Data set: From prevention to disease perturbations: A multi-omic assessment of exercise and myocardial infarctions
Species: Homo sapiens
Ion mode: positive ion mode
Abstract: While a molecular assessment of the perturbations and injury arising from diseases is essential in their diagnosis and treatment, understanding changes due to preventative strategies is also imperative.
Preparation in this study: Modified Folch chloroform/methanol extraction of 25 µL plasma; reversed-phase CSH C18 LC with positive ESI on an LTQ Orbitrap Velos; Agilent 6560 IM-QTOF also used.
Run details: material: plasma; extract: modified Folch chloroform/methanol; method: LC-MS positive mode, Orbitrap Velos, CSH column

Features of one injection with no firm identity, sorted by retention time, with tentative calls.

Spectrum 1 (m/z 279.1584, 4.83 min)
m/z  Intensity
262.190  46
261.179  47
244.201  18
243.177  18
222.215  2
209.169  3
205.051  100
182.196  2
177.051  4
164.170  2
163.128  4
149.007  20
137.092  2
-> The ion is C16H23O4+. A better scan would help confirm this. Some main peaks are unassigned, so the spectrum may be mixed.

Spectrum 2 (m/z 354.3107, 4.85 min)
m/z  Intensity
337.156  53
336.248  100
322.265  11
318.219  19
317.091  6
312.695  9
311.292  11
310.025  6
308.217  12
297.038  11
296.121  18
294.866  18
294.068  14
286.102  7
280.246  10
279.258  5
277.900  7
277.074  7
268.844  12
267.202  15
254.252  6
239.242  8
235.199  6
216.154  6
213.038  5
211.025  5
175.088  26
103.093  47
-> Tentative composition C20H40N3O2+. A better scan would help confirm this. Some main peaks are unassigned, so the spectrum may be mixed.

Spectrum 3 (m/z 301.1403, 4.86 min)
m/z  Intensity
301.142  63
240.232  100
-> The ion is C16H22NaO4+. Another ion of the same compound would help confirm this.

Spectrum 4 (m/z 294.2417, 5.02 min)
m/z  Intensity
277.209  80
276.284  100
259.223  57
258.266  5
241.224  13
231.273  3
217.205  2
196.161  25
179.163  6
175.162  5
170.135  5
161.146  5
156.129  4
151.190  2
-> The ion is C18H32NO2+. A better scan would help confirm this. Some main peaks are unassigned, so the spectrum may be mixed.

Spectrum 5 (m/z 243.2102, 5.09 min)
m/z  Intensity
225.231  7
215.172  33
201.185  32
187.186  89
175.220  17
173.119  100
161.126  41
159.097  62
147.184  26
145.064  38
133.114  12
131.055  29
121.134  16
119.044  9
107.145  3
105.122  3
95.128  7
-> Tentative composition C18H27+. Another ion of the same compound would help confirm this. Some main peaks are unassigned, so the spectrum may be mixed.

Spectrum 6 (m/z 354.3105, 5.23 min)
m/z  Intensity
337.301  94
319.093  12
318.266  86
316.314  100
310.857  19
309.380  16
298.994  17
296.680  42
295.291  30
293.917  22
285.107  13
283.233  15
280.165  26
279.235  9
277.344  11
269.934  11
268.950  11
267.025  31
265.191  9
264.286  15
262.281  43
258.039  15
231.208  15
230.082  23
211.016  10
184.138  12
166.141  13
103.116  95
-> Likely siloxane background ion. A better scan would help confirm this. Estimated probability 0.93.

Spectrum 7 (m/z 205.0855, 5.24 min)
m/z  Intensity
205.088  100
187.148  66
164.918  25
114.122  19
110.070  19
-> Tentative composition C12H13O3+. A better scan would help confirm this.

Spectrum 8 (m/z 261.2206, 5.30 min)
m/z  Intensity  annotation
243.210  100  C18H27+ (H2O lost)
233.230  5
215.153  2
201.151  3
187.187  5
177.166  9
175.134  4
173.101  7
163.149  20  C12H19+ (C6H10O lost)
161.150  7
159.111  5
153.200  3
149.135  12
147.129  6
145.074  4
137.162  2
135.095  10
133.117  2
131.052  2
121.101  5  C9H13+
-> Ion C18H29O+, likely [M+H]+ of C18H28O; structure open. Estimated probability 0.79.

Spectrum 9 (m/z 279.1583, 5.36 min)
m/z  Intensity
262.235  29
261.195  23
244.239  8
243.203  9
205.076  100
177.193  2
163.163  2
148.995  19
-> The ion is C16H23O4+. A better scan would help confirm this. Some main peaks are unassigned, so the spectrum may be mixed.

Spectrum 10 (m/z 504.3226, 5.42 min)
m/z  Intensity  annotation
487.296  20  C29H44O4P+ (NH3 lost)
448.172  2
447.168  6
431.233  68  C25H36O4P+ (C4H11N lost)
375.171  100  C21H28O4P+
353.188  2
319.109  6  C17H20O4P+
217.099  9  C10H18O3P+
-> Tentative composition C29H47NO4P+. Estimated probability 0.59.
Ranked candidates for C29H43O4P [M+NH4]+: CC(C)(C)c1cc2c(c(C(C)(C)C)c1)OP(=O)(O)Oc1c(cc(C(C)(C)C)cc1C(C)(C)C)C2 (0.47); other (0.53)

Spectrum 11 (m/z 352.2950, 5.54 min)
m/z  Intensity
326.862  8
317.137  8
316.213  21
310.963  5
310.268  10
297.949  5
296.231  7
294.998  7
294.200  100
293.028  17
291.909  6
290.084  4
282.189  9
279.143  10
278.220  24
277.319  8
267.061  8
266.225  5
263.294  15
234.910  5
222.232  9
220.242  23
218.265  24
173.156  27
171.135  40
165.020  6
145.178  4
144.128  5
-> Tentative composition C20H38N3O2+. A better scan would help confirm this. Some main peaks are unassigned, so the spectrum may be mixed.

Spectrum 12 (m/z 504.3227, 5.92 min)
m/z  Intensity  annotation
487.297  22  C29H44O4P+ (NH3 lost)
431.234  72  C25H36O4P+ (C4H11N lost)
375.172  100  C21H28O4P+
319.109  6  C17H20O4P+
-> Tentative composition C29H47NO4P+. Estimated probability 0.59.
Ranked candidates for C29H43O4P [M+NH4]+: CC(C)(C)c1cc2c(c(C(C)(C)C)c1)OP(=O)(O)Oc1c(cc(C(C)(C)C)cc1C(C)(C)C)C2 (0.47); other (0.53)

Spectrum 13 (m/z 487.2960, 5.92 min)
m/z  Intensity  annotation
431.234  16  C25H36O4P+ (C4H8 lost)
376.175  8
375.172  100  C21H28O4P+
319.109  22  C17H20O4P+
-> [M+H]+ of C29H43O4P; best candidate, uncertain: CC(C)(C)c1cc2c(c(C(C)(C)C)c1)OP(=O)(O)Oc1c(cc(C(C)(C)C)cc1C(C)(C)C)C2. Class: Organic phosphoric acids and derivatives. Estimated probability 0.53.
Ranked candidates for C29H43O4P [M+H]+: CC(C)(C)c1cc2c(c(C(C)(C)C)c1)OP(=O)(O)Oc1c(cc(C(C)(C)C)cc1C(C)(C)C)C2 (0.53); CC(C)(C)c1ccc2c(C(C)(C)C)c1Cc1c(C(C)(C)C)ccc(c1C(C)(C)C)OP(=O)(O)O2 (0.04); COP1(=O)Oc2c(cc(C(C)(C)C)cc2C(C)(C)C)-c2cc(C(C)(C)C)cc(C(C)(C)C)c2O1 (0.04); CC(C)(C)c1cc2c(c(C(C)(C)C)c1)Cc1c(cc(C(C)(C)C)cc1C(C)(C)C)OP(=O)(O)O2 (0.04); other (0.35)

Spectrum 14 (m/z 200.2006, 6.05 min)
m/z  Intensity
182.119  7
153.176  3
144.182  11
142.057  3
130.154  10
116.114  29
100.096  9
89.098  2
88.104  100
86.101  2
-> Tentative composition C12H26NO+. A better scan would help confirm this. Some main peaks are unassigned, so the spectrum may be mixed.

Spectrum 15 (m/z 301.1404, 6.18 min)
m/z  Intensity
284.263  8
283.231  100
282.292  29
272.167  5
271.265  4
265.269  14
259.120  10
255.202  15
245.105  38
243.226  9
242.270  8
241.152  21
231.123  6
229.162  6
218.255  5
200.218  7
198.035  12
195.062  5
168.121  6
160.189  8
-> The ion is C16H22NaO4+. Another ion of the same compound would help confirm this.
